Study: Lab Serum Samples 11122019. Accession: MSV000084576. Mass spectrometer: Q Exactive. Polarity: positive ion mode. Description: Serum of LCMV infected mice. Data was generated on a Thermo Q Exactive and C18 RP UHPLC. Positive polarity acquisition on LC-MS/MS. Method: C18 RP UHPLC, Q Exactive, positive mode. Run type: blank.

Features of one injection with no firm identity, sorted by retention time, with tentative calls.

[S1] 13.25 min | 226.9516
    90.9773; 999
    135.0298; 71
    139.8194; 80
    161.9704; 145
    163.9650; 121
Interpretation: Reads as inorganic or metal-containing ion. (p = 0.65)

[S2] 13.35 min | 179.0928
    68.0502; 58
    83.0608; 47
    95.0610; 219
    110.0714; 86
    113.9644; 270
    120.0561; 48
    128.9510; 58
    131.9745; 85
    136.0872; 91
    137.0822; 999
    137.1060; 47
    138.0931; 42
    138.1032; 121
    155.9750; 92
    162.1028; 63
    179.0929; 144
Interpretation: Ion formula probably C8H11N4O+. (p = 0.78).
Peak assignments: 68.0502 = C4H6N+; 83.0608 = C4H7N2+ (loss of C4H4N2O); 95.0610 = C5H7N2+ (loss of C3H4N2O); 110.0714 = C5H8N3+ (loss of C3H3NO); 120.0561 = C6H6N3+ (loss of C2H5NO); 136.0872 = C7H10N3+ (loss of HNCO); 137.0822 = C6H9N4+ (loss of C2H2O); 179.0929 = C8H11N4O+ precursor

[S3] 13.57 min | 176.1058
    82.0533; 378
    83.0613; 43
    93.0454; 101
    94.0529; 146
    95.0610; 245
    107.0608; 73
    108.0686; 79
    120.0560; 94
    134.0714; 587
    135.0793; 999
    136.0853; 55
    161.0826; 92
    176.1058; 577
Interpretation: By mass alone: 161.0826 C8H9N4+, 134.0714 C7H8N3+, 120.0560 C6H6N3+, 107.0608 C6H7N2+. Formula: undetermined. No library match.
